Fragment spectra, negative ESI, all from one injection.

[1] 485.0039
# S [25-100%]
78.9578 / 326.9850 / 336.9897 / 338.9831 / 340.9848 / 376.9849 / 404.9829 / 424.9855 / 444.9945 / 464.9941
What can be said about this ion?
Mass differences fit HF to 464.9941, C2H4O2 to 424.9855. The spectrum may be mixed. RT 423 s. Energy setting: 40.

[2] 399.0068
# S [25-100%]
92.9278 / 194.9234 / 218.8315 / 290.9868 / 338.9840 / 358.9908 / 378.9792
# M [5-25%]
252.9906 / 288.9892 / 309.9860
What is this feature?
Reads as inorganic or metal-containing ion. A better scan would help confirm this. The spectrum may be mixed. RT 423 s. Energy setting: 40.

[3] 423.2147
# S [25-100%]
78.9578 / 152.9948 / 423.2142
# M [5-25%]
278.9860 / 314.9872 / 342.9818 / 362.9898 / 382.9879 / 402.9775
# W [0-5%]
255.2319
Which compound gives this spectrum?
Peaks explained: 255.2319 C16H31O2-, 152.9948 C3H6O5P-, 78.9578 O3P-. A weak lead: PA 16:0, C19H37O8P, [M-H]-. The spectrum may be mixed. RT 423 s. Energy setting: 40.

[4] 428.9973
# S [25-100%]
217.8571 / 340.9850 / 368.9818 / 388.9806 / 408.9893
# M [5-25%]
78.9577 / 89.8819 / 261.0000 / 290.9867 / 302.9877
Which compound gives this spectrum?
Reads as inorganic or metal-containing ion. A better scan would help confirm this. The spectrum may be mixed. RT 424 s. Energy setting: 40.

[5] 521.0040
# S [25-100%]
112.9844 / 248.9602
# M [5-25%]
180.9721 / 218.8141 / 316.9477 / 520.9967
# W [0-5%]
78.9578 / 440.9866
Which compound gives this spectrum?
Reads as inorganic or metal-containing ion. The spectrum may be mixed. RT 424 s. Energy setting: 40.

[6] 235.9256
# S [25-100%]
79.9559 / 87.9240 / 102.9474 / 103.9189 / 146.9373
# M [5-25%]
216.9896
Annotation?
Reads as inorganic or metal-containing ion. RT 424 s. Energy setting: 40.

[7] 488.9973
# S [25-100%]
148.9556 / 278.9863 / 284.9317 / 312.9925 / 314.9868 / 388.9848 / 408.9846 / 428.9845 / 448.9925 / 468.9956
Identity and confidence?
Reads as inorganic or metal-containing ion. The spectrum may be mixed. RT 424 s. Energy setting: 40.

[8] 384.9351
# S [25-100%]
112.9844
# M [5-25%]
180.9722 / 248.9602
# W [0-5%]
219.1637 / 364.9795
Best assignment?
Reads as salt cluster ion (C6O6F9Na2-). RT 425 s. Energy setting: 40.

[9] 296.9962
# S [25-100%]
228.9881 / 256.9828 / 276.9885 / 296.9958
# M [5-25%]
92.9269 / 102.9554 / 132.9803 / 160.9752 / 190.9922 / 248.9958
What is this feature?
Reads as inorganic or metal-containing ion. A better scan would help confirm this. RT 425 s. Energy setting: 40.

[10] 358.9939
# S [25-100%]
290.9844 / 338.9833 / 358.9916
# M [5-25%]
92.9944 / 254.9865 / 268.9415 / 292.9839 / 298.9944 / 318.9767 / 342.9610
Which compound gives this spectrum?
Reads as inorganic or metal-containing ion. A better scan would help confirm this. RT 425 s. Energy setting: 40.

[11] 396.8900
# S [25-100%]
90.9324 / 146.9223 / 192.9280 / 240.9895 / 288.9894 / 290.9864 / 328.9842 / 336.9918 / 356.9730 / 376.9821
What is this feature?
Reads as inorganic or metal-containing ion. The spectrum may be mixed. RT 425 s. Energy setting: 40.

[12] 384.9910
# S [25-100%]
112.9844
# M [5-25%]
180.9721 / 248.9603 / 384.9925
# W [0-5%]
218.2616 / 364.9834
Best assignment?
Reads as inorganic or metal-containing ion. The spectrum may be mixed. RT 425 s. Energy setting: 40.

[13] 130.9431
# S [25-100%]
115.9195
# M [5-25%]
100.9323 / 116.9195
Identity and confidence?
Reads as inorganic or metal-containing ion. RT 426 s. Energy setting: 40.

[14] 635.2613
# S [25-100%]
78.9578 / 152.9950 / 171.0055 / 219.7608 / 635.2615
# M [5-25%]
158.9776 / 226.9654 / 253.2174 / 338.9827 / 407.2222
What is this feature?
Formula candidates: C25H49O14P2-, score 0.55; C32H44O11P-, score 0.38. The first would be C25H50O14P2 as [M-H]-. RT 426 s. Energy setting: 40.

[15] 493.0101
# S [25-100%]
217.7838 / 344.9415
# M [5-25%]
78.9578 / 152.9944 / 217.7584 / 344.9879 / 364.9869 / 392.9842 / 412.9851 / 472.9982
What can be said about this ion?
Reads as inorganic or metal-containing ion. The spectrum may be mixed. RT 426 s. Energy setting: 40.

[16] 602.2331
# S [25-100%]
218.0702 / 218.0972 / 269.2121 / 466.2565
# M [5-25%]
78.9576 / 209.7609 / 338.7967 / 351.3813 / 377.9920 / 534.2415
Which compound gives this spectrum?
Formula candidates: C34H37NO7P-, score 0.24. RT 426 s. Energy setting: 40.

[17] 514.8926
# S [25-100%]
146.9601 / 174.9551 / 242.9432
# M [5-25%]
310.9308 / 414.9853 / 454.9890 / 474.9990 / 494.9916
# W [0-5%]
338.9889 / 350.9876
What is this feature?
Reads as inorganic or metal-containing ion. A better scan would help confirm this. The spectrum may be mixed. RT 426 s. Energy setting: 40.

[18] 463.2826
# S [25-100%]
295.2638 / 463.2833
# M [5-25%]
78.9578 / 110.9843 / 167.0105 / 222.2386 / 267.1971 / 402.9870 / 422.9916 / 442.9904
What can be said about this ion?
Ion C23H44O7P-, likely [M-H]- of C23H45O7P; structure open. Class: Glycerophospholipids. The spectrum may be mixed. RT 426 s. Energy setting: 40.

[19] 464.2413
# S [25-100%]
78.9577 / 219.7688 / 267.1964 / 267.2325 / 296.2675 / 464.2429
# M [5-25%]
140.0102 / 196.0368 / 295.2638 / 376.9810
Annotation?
Likely the lipid PE 16:1 (C21H40NO8P, [M-H]-). RT 426 s. Energy setting: 40.

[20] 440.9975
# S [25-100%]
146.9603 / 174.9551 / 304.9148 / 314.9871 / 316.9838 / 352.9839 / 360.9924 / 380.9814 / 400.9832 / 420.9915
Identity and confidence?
Reads as inorganic or metal-containing ion. The spectrum may be mixed. RT 427 s. Energy setting: 40.

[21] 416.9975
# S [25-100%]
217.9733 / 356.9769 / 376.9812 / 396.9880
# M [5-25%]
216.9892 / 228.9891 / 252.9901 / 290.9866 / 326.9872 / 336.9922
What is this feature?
Mass differences fit HF to 396.9880, C2H4O2 to 356.9769. The spectrum may be mixed. RT 427 s. Energy setting: 40.

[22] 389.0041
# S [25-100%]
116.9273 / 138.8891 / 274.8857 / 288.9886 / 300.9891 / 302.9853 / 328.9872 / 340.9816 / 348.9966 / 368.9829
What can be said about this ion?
Reads as inorganic or metal-containing ion. The spectrum may be mixed. RT 427 s. Energy setting: 40.

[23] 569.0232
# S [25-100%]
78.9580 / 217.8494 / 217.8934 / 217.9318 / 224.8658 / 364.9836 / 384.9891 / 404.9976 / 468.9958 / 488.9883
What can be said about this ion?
Reads as inorganic or metal-containing ion. RT 428 s. Energy setting: 40.

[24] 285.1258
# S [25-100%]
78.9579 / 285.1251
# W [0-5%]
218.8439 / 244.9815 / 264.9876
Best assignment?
Ion C14H22O4P-, likely [M-H]- of C14H23O4P; structure open. Class: Organic phosphoric acids and derivatives. RT 428 s. Energy setting: 40.
Candidates for C14H23O4P [M-H]-, with the chance of each: 0.09 (4-octylphenyl) dihydrogen phosphate, CCCCCCCCc1ccc(OP(=O)(O)O)cc1 | 0.07 (2,4-ditert-butylphenyl) dihydrogen phosphate, CC(C)(C)c1ccc(OP(=O)(O)O)c(C(C)(C)C)c1 | 0.84 something else

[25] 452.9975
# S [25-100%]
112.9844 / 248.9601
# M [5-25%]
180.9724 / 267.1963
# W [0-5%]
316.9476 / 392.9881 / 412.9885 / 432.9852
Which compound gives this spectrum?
Reads as inorganic or metal-containing ion. The spectrum may be mixed. RT 428 s. Energy setting: 40.

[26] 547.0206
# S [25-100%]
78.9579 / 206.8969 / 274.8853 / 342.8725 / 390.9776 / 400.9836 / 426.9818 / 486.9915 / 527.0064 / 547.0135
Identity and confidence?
Reads as inorganic or metal-containing ion. The spectrum may be mixed. RT 428 s. Energy setting: 40.

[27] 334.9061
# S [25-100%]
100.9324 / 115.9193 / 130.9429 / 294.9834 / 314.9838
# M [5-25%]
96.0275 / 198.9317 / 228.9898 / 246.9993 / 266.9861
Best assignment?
Reads as inorganic or metal-containing ion. RT 429 s. Energy setting: 40.

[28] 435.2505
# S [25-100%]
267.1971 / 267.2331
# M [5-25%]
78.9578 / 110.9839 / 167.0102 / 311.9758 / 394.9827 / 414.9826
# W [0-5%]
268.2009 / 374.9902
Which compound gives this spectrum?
Main product ions: 267.2331 C17H31O2-, 267.1971 C16H27O3-. Ion C21H40O7P-, likely [M-H]- of C21H41O7P; structure open. The spectrum may be mixed. RT 429 s. Energy setting: 40.
Candidates for C21H41O7P [M-H]-, with the chance of each: 0.12 CCCCCCCC=CCCCCCCCC(=O)OCC(O)COP(=O)(O)OC (in silico) | 0.03 CCCCCCC1CC1CCCCCCCC(=O)OCC(O)COP(=O)(O)OC (in silico) | 0.85 something else

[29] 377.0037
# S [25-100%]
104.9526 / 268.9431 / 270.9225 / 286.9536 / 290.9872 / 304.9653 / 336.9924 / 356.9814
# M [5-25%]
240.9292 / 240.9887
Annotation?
Reads as inorganic or metal-containing ion. The spectrum may be mixed. RT 429 s. Energy setting: 40.

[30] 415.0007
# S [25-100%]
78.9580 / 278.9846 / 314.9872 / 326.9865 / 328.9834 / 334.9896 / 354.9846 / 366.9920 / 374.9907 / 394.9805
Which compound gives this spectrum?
Reads as inorganic or metal-containing ion. A better scan would help confirm this. The spectrum may be mixed. RT 429 s. Energy setting: 40.

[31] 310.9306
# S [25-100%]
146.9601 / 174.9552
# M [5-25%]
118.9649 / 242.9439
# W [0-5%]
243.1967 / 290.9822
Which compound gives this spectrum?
Reads as inorganic or metal-containing ion. RT 429 s. Energy setting: 40.

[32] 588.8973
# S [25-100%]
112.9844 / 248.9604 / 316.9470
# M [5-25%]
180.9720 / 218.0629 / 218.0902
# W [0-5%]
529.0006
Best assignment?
Reads as inorganic or metal-containing ion. RT 430 s. Energy setting: 40.

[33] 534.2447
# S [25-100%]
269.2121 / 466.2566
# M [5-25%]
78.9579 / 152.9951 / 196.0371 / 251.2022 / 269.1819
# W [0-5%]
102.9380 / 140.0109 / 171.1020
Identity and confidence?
Likely the lipid PE 16:0 (C21H42NO8P, [M-H+HCOONa]-). Another ion of the same compound would help confirm this. RT 430 s. Energy setting: 40.

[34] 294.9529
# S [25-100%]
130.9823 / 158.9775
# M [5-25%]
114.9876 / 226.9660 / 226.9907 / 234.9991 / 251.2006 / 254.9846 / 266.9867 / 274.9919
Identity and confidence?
Reads as inorganic or metal-containing ion. The spectrum may be mixed. RT 430 s. Energy setting: 40.

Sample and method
Organism or sample type: Edwardsiella tarda
Mass spectrometer: Agilent 6470A
Preparation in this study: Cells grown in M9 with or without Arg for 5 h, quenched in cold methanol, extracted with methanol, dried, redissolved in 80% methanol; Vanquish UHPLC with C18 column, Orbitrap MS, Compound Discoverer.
Sample: time: 5 h; material: Bacterial cells; treatment: exogenous L-arginine; medium: M9 minimal medium; strain: ATCC 15947
Title: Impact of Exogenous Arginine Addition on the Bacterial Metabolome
